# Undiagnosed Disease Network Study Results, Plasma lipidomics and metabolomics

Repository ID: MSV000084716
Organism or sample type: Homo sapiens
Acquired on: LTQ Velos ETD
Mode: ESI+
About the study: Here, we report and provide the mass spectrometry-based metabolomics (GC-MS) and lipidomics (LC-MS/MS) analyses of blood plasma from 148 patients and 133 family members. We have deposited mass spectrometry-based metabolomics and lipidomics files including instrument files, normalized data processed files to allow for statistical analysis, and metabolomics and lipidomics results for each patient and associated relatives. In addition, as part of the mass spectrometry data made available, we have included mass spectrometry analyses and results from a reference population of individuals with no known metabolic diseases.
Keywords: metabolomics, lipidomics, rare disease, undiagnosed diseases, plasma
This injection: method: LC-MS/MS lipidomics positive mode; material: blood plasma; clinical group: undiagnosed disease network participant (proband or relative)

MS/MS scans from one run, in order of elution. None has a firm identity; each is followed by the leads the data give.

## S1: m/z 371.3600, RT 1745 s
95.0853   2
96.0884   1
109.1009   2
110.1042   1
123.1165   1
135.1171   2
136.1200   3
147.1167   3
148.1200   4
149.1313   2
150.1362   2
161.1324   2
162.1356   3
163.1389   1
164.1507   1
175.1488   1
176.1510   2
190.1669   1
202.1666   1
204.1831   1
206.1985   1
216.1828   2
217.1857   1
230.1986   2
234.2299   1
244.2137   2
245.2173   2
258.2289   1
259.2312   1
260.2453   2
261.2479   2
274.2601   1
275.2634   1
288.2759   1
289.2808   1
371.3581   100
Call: Fragments with one fitting formula: 161.1324 C12H17+, 147.1167 C11H15+, 135.1171 C10H15+, 123.1165 C9H15+, 109.1009 C8H13+, 95.0853 C7H11+. Formula: undetermined. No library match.

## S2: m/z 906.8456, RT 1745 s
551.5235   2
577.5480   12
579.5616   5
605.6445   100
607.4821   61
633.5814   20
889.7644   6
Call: Ion formula probably C57H112NO6+. A better scan would help confirm this. Estimated probability 0.74.
Peaks:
633.5814 C41H77O4+

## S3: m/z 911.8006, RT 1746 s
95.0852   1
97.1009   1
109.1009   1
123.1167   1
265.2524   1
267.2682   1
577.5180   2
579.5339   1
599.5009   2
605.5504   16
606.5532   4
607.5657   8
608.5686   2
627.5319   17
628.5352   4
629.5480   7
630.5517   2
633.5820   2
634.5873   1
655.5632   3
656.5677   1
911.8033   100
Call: C57H108NaO6+; most likely C57H108O6 as [M+Na]+. No structure assigned. Likely class: Glycerolipids. Estimated probability 0.87.
Peaks:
95.0852 C7H11+
97.1009 C7H13+
109.1009 C8H13+
265.2524 C18H33O+
267.2682 C18H35O+
599.5009 C37H68NaO4+
605.5504 C39H73O4+
607.5657 C39H75O4+
627.5319 C39H72NaO4+
633.5820 C41H77O4+
655.5632 C41H76NaO4+
911.8033 C57H108NaO6+ (precursor)
